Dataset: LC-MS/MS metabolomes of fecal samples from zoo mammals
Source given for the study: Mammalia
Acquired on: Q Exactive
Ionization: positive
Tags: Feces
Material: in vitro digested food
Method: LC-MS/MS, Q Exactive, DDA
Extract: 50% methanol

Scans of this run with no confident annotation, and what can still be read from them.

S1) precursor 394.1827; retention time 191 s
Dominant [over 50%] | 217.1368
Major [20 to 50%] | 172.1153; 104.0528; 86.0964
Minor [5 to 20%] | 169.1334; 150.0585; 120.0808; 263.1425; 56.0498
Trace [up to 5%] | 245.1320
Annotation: [M+H]+ of C16H31N3O4S2; a weak lead is Met-Leu-Met, CSCCC(N)C(=O)NC(CC(C)C)C(=O)NC(CCSC)C(=O)O or something close to it. Confidence 0.50.
Ranked candidates for C16H31N3O4S2 [M+H]+: Met-Ile-Met, CCC(C)C(NC(=O)C(N)CCSC)C(=O)NC(CCSC)C(=O)O, p=22%; Met-Leu-Met, CSCCC(N)C(=O)NC(CC(C)C)C(=O)NC(CCSC)C(=O)O, p=13%; not listed, p=65%
Peak assignments: m/z 56.0498 C3H6N+; m/z 86.0964 C5H12N+; m/z 104.0528 C4H10NS+; m/z 120.0808 C8H10N+; m/z 150.0585 C5H12NO2S+; m/z 169.1334 C9H17N2O+; m/z 172.1153 C9H18NS+; m/z 217.1368 C10H21N2OS+; m/z 263.1425 C11H23N2O3S+

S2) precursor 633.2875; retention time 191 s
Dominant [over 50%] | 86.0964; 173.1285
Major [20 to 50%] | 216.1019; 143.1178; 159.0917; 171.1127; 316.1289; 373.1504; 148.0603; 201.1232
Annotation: Low-mass fragments fit 173.1285 C8H17N2O2+, 171.1127 C8H15N2O2+, 159.0917 C10H11N2+, 148.0603 C5H10NO4+, 143.1178 C7H15N2O+, 86.0964 C5H12N+. Formula candidates: C29H41N6O10+ (100% of fragment height).

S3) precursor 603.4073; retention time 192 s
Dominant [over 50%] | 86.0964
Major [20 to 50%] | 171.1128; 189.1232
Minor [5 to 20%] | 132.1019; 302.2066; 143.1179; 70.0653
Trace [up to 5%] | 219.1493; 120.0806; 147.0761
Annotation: Ion C28H55N6O8+, likely [2M+H]+ of C14H27N3O4; structure open. This ion alone may not settle the call. Confidence 0.86.
Peak assignments: m/z 70.0653 C4H8N+; m/z 86.0964 C5H12N+; m/z 132.1019 C6H14NO2+; m/z 143.1179 C7H15N2O+; m/z 171.1128 C8H15N2O2+; m/z 189.1232 C8H17N2O3+; m/z 302.2066 C14H28N3O4+

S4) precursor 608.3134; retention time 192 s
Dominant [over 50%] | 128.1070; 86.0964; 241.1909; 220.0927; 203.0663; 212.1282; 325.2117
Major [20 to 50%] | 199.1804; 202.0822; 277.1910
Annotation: Low-mass fragments fit 128.1070 C7H14NO+, 86.0964 C5H12N+.

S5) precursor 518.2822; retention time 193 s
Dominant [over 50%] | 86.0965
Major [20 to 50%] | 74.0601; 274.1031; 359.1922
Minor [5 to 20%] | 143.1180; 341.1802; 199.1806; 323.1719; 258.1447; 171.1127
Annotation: Ion C22H40N5O9+, likely [M+H]+ of C22H39N5O9; structure open. Confidence 0.77.
Peak assignments: m/z 74.0601 C3H8NO+; m/z 86.0965 C5H12N+; m/z 143.1180 C7H15N2O+; m/z 171.1127 C8H15N2O2+; m/z 199.1806 C11H23N2O+; m/z 258.1447 C11H20N3O4+; m/z 274.1031 C10H16N3O6+; m/z 323.1719 C15H23N4O4+; m/z 341.1802 C14H29O9+; m/z 359.1922 C15H27N4O6+

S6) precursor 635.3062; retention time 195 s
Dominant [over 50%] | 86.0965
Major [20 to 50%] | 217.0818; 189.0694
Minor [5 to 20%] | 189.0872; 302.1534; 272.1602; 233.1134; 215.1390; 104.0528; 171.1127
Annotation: Tentative composition C26H47N6O10S+. Class: Carboxylic acids and derivatives. Confidence 0.58.
Ranked candidates for C26H46N6O10S [M+H]+: CCC(C)C(NC(=O)CNC(=O)C(N)CCSC)C(=O)NC(CC(=O)O)C(=O)NC(C(=O)NC(C(=O)O)C(C)C)C(C)O (in silico), p=11%; not listed, p=89%
Peak assignments: m/z 86.0965 C5H12N+; m/z 104.0528 C4H10NS+; m/z 171.1127 C8H15N2O2+; m/z 189.0872 C7H13N2O4+; m/z 215.1390 C10H19N2O3+; m/z 217.0818 C8H13N2O5+; m/z 233.1134 C9H17N2O5+; m/z 272.1602 C12H22N3O4+

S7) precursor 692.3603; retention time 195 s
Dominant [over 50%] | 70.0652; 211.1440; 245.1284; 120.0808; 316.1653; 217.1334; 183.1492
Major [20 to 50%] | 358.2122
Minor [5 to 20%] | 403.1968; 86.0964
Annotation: Low-mass fragments fit 120.0808 C8H10N+, 86.0964 C5H12N+, 70.0652 C4H8N+. Formula candidates: C31H54N3O14+ (97% of fragment height).

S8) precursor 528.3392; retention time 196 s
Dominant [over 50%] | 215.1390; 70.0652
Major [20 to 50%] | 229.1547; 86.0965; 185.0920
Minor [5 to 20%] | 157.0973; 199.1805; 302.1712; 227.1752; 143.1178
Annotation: Ion C25H46N5O7+, likely [M+H]+ of C25H45N5O7; structure open. Confidence 0.79.
Peak assignments: m/z 70.0652 C4H8N+; m/z 86.0965 C5H12N+; m/z 143.1178 C7H15N2O+; m/z 157.0973 C7H13N2O2+; m/z 185.0920 C8H13N2O3+; m/z 199.1805 C11H23N2O+; m/z 215.1390 C10H19N2O3+; m/z 227.1752 C12H23N2O2+; m/z 229.1547 C11H21N2O3+; m/z 302.1712 C13H24N3O5+

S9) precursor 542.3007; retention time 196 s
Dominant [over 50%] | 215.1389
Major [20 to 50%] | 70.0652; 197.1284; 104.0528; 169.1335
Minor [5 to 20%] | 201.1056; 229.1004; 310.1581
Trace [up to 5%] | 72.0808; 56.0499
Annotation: Ion C25H44N5O6S+, likely [M+H]+ of C25H43N5O6S; structure open. Confidence 0.83.
Ranked candidates for C25H43N5O6S [M+H]+: CSCCC(NC(=O)C(NC(=O)C1CCCN1)C(C)C)C(=O)N1CCCC1C(=O)NC(C(=O)O)C(C)C (in silico), p=15%; not listed, p=85%
Peak assignments: m/z 56.0499 C3H6N+; m/z 70.0652 C4H8N+; m/z 72.0808 C4H10N+; m/z 104.0528 C4H10NS+; m/z 169.1335 C9H17N2O+; m/z 197.1284 C10H17N2O2+; m/z 201.1056 C9H17N2OS+; m/z 215.1389 C10H19N2O3+; m/z 310.1581 C15H24N3O2S+

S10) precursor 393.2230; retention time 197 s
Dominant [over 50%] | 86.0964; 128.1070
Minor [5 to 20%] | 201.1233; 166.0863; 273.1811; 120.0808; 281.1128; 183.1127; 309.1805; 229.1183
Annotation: Ion C17H33N2O8+, likely [M+H]+ of C17H32N2O8; structure open. This scan alone may not settle the call. Confidence 0.81.
Peak assignments: m/z 86.0964 C5H12N+; m/z 120.0808 C8H10N+; m/z 128.1070 C7H14NO+; m/z 166.0863 C9H12NO2+; m/z 183.1127 C9H15N2O2+; m/z 201.1233 C9H17N2O3+; m/z 229.1183 C10H17N2O4+; m/z 273.1811 C13H25N2O4+; m/z 309.1805 C16H25N2O4+ (loss of CH8O4)

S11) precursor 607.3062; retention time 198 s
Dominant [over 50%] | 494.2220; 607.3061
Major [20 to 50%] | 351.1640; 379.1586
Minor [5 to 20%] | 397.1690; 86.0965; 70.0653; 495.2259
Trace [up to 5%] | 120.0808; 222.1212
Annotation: Ion C26H44N6NaO9+, likely [M+Na]+ of C26H44N6O9; structure open. This ion alone may not settle the call. Confidence 0.89.
Peak assignments: m/z 70.0653 C4H8N+; m/z 86.0965 C5H12N+; m/z 379.1586 C15H24N4NaO6+; m/z 397.1690 C15H26N4NaO7+; m/z 494.2220 C20H33N5NaO8+; m/z 607.3061 C26H44N6NaO9+ precursor

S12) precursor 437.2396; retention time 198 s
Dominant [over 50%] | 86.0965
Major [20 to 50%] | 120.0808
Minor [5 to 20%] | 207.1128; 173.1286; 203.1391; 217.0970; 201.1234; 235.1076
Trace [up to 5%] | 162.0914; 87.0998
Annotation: Ion C21H33N4O6+, likely [M+H]+ of C21H32N4O6; structure open. Confidence 0.74.
Peak assignments: m/z 86.0965 C5H12N+; m/z 120.0808 C8H10N+; m/z 173.1286 C8H17N2O2+; m/z 201.1234 C9H17N2O3+; m/z 203.1391 C9H19N2O3+; m/z 207.1128 C11H15N2O2+; m/z 217.0970 C12H13N2O2+; m/z 235.1076 C12H15N2O3+

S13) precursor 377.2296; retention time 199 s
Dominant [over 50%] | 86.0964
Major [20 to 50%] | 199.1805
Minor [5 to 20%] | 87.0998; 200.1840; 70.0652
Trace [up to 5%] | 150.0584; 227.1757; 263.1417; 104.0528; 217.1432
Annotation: Low-mass fragments fit 86.0964 C5H12N+, 70.0652 C4H8N+.

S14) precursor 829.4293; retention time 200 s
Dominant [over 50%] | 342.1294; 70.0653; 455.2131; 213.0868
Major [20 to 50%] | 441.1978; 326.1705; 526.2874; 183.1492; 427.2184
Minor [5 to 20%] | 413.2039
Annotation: Low-mass fragments fit 70.0653 C4H8N+.

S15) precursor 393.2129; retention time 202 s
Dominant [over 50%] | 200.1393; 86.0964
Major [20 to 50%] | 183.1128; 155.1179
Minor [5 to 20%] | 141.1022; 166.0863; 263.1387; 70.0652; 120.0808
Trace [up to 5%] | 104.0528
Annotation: [M+H]+ of C19H28N4O5; a weak lead is Asn-Leu-Phe, CC(C)CC(NC(=O)C(N)CC(N)=O)C(=O)NC(Cc1ccccc1)C(=O)O or something close to it. Class: Polypeptides. Confidence 0.52.
Ranked candidates for C19H28N4O5 [M+H]+: Asn-Ile-Phe, CCC(C)C(NC(=O)C(N)CC(N)=O)C(=O)NC(Cc1ccccc1)C(=O)O, p=6%; Asn-Leu-Phe, CC(C)CC(NC(=O)C(N)CC(N)=O)C(=O)NC(Cc1ccccc1)C(=O)O, p=5%; not listed, p=89%
Peak assignments: m/z 70.0652 C4H8N+; m/z 86.0964 C5H12N+; m/z 120.0808 C8H10N+; m/z 141.1022 C7H13N2O+; m/z 155.1179 C8H15N2O+; m/z 166.0863 C9H12NO2+; m/z 183.1128 C9H15N2O2+; m/z 200.1393 C9H18N3O2+; m/z 263.1387 C14H19N2O3+

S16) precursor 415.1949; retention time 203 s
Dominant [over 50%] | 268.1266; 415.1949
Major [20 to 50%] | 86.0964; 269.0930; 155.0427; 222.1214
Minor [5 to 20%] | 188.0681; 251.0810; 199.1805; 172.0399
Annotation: [M+Na]+ of C19H28N4O5; a weak lead is Asn-Leu-Phe, CC(C)CC(NC(=O)C(N)CC(N)=O)C(=O)NC(Cc1ccccc1)C(=O)O or something close to it. Class: Polypeptides. This ion alone may not settle the call. Confidence 0.52.
Peak assignments: m/z 86.0964 C5H12N+; m/z 155.0427 C4H8N2NaO3+; m/z 172.0399 C10H6NO2+; m/z 188.0681 C9H11NNaO2+; m/z 199.1805 C11H23N2O+; m/z 222.1214 C9H17N3NaO2+; m/z 268.1266 C10H19N3NaO4+; m/z 415.1949 C19H28N4NaO5+ precursor

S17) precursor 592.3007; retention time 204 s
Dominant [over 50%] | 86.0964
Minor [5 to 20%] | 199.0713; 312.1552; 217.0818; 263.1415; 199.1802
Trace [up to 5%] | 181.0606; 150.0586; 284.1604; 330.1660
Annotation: Ion C25H46N5O9S+, likely [M+H]+ of C25H45N5O9S; structure open. Confidence 0.71.
Peak assignments: m/z 86.0964 C5H12N+; m/z 199.0713 C8H11N2O4+; m/z 199.1802 C11H23N2O+; m/z 217.0818 C8H13N2O5+; m/z 312.1552 C14H22N3O5+

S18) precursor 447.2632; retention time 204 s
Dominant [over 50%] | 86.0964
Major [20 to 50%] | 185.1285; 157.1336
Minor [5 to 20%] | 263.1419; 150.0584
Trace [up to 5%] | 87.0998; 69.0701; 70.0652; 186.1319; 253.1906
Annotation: Tentative composition C20H39N4O5S+. Confidence 0.54.
Peak assignments: m/z 86.0964 C5H12N+; m/z 150.0584 C5H12NO2S+; m/z 157.1336 C8H17N2O+; m/z 185.1285 C9H17N2O2+; m/z 263.1419 C11H23N2O3S+

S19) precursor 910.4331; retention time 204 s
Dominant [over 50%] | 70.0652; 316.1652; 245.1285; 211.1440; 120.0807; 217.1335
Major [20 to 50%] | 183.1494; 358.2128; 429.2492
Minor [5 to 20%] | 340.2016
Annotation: Low-mass fragments fit 120.0807 C8H10N+, 70.0652 C4H8N+.

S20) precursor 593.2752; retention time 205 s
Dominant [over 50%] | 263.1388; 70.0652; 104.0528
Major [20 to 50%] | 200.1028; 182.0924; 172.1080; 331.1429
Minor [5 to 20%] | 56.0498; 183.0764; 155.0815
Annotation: Tentative composition C27H41N6O7S+. Confidence 0.87.
Peak assignments: m/z 56.0498 C3H6N+; m/z 70.0652 C4H8N+; m/z 104.0528 C4H10NS+; m/z 155.0815 C7H11N2O2+; m/z 172.1080 C7H14N3O2+; m/z 182.0924 C8H12N3O2+; m/z 183.0764 C8H11N2O3+; m/z 200.1028 C8H14N3O3+; m/z 263.1388 C14H19N2O3+; m/z 331.1429 C13H23N4O4S+

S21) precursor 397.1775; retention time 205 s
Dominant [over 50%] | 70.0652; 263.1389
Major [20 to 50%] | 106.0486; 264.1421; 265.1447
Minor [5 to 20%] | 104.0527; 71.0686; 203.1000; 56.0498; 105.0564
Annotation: Low-mass fragments fit 70.0652 C4H8N+, 56.0498 C3H6N+.

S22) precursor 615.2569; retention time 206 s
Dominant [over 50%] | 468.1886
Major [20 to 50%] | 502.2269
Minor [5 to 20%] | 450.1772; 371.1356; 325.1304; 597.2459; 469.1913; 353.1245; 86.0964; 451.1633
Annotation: Tentative composition C27H40N6NaO7S+. Confidence 0.55.
Peak assignments: m/z 86.0964 C5H12N+; m/z 450.1772 C18H29N5NaO5S+; m/z 502.2269 C22H33N5NaO7+; m/z 597.2459 C27H38N6NaO6S+ (loss of H2O)

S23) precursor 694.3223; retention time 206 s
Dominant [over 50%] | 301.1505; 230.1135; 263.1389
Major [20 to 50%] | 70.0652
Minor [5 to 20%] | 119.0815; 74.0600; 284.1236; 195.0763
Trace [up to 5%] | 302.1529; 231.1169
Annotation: Tentative composition C31H48N7O9S+. Confidence 0.57.
Ranked candidates for C31H47N7O9S [M+H]+: CSCCC(NC(=O)C(N)Cc1ccc(O)cc1)C(=O)NC(C(=O)N1CCCC1C(=O)NCC(=O)NC(CCC(N)=O)C(=O)O)C(C)C (in silico), p=11%; not listed, p=89%
Peak assignments: m/z 70.0652 C4H8N+; m/z 74.0600 C3H8NO+; m/z 119.0815 C4H11N2O2+; m/z 195.0763 C9H11N2O3+; m/z 230.1135 C9H16N3O4+; m/z 263.1389 C14H19N2O3+; m/z 284.1236 C12H18N3O5+; m/z 301.1505 C12H21N4O5+

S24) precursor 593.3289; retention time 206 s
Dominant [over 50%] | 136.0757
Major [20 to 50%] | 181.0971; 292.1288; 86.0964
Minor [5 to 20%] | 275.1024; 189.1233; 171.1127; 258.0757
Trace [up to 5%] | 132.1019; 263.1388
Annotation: Tentative composition C28H45N6O8+. Confidence 0.64.
Ranked candidates for C28H44N6O8 [M+H]+: CCC(C)C(NC(=O)C(CCC(N)=O)NC(=O)C(N)Cc1ccc(O)cc1)C(=O)NCC(=O)NC(CC(C)C)C(=O)O, p=32%; not listed, p=68%
Peak assignments: m/z 86.0964 C5H12N+; m/z 132.1019 C6H14NO2+; m/z 136.0757 C8H10NO+; m/z 171.1127 C8H15N2O2+; m/z 181.0971 C9H13N2O2+; m/z 189.1233 C8H17N2O3+; m/z 258.0757 C14H12NO4+; m/z 263.1388 C14H19N2O3+; m/z 275.1024 C14H15N2O4+; m/z 292.1288 C14H18N3O4+

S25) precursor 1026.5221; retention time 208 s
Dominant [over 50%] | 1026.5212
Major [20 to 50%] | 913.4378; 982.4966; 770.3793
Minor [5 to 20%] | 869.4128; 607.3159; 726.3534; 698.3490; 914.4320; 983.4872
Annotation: Ion C46H73N11NaO14+, likely [M+Na]+ of C46H73N11O14; structure open. This ion alone may not settle the call. Confidence 0.77.
Peak assignments: m/z 913.4378 C40H62N10NaO13+; m/z 914.4320 C39H61N11NaO13+; m/z 1026.5212 C46H73N11NaO14+ precursor

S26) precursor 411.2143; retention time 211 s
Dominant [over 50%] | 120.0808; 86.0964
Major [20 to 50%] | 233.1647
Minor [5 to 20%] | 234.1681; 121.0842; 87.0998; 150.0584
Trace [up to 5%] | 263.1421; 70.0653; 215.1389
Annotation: Tentative composition C20H32N3O4S+. The selected precursor is its M+1 isotope peak. Confidence 0.52.

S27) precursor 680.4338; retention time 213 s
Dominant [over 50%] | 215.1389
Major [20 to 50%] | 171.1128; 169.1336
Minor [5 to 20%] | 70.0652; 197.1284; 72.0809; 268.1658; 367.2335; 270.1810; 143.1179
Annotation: Tentative composition C33H58N7O8+. This ion alone may not settle the call. Confidence 0.71.
Peak assignments: m/z 70.0652 C4H8N+; m/z 72.0809 C4H10N+; m/z 143.1179 C7H15N2O+; m/z 169.1336 C9H17N2O+; m/z 171.1128 C8H15N2O2+; m/z 197.1284 C10H17N2O2+; m/z 215.1389 C10H19N2O3+; m/z 268.1658 C13H22N3O3+; m/z 270.1810 C13H24N3O3+

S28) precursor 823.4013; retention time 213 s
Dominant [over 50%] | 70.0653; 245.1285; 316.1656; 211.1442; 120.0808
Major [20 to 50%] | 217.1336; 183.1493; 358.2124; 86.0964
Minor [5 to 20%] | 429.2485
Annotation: Low-mass fragments fit 120.0808 C8H10N+, 86.0964 C5H12N+, 70.0653 C4H8N+.

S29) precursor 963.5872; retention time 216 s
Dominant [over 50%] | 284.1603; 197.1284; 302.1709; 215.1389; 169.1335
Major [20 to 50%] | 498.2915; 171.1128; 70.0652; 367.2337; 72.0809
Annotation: Low-mass fragments fit 171.1128 C8H15N2O2+, 169.1335 C9H17N2O+, 72.0809 C4H10N+, 70.0652 C4H8N+.

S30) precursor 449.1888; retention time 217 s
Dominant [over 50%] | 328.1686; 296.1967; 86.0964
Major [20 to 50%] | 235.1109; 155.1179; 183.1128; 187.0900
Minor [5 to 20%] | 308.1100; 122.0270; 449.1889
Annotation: Low-mass fragments fit 155.1179 C8H15N2O+, 86.0964 C5H12N+. Formula candidates: C18H33N4O5S2+ (100% of fragment height).

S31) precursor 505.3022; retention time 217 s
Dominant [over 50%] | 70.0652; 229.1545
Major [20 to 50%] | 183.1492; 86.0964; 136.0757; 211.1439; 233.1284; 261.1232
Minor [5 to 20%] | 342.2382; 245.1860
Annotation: [M+H]+ of C26H40N4O6; a weak lead is CCC(C)C(NC(=O)C1CCCN1C(=O)C(NC(=O)C(N)Cc1ccc(O)cc1)C(C)CC)C(=O)O or something close to it. Confidence 0.52.
Peak assignments: m/z 70.0652 C4H8N+; m/z 86.0964 C5H12N+; m/z 136.0757 C8H10NO+; m/z 183.1492 C10H19N2O+; m/z 211.1439 C11H19N2O2+; m/z 229.1545 C11H21N2O3+; m/z 233.1284 C13H17N2O2+; m/z 245.1860 C12H25N2O3+; m/z 261.1232 C14H17N2O3+; m/z 342.2382 C17H32N3O4+

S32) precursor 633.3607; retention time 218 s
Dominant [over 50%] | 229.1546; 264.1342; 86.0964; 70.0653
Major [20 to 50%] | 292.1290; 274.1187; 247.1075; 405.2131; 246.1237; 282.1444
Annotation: Ion C31H49N6O8+, likely [M+H]+ of C31H48N6O8; structure open. Confidence 0.82.
Ranked candidates for C31H48N6O8 [M+H]+: CCC(C)C(N)C(=O)NC(CCC(N)=O)C(=O)NC(Cc1ccc(O)cc1)C(=O)N1CCCC1C(=O)NC(C(=O)O)C(C)CC (in silico), p=7%; CCC(C)C(N)C(=O)NC(Cc1ccc(O)cc1)C(=O)NC(CCC(N)=O)C(=O)N1CCCC1C(=O)NC(C(=O)O)C(C)CC (in silico), p=4%; CC(C)CC(N)C(=O)N1CCCC1C(=O)NC(CCC(N)=O)C(=O)NC(Cc1ccc(O)cc1)C(=O)NC(CC(C)C)C(=O)O, p=4%; not listed, p=85%
Peak assignments: m/z 70.0653 C4H8N+; m/z 86.0964 C5H12N+; m/z 229.1546 C11H21N2O3+; m/z 246.1237 C13H16N3O2+; m/z 247.1075 C13H15N2O3+; m/z 264.1342 C13H18N3O3+; m/z 274.1187 C14H16N3O3+; m/z 282.1444 C13H20N3O4+; m/z 292.1290 C14H18N3O4+; m/z 405.2131 C20H29N4O5+

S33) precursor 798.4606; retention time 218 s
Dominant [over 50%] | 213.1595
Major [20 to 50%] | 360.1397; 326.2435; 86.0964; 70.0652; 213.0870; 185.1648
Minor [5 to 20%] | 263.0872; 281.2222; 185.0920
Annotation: Low-mass fragments fit 86.0964 C5H12N+, 70.0652 C4H8N+.

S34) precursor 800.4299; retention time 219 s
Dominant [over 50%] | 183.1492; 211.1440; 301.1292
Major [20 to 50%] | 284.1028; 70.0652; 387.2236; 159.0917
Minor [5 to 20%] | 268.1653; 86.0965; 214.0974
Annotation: Tentative composition C38H58N9O10+. Confidence 0.57.
Peak assignments: m/z 70.0652 C4H8N+; m/z 86.0965 C5H12N+; m/z 159.0917 C10H11N2+; m/z 183.1492 C10H19N2O+; m/z 211.1440 C11H19N2O2+; m/z 214.0974 C12H12N3O+; m/z 268.1653 C13H22N3O3+; m/z 284.1028 C15H14N3O3+; m/z 301.1292 C15H17N4O3+
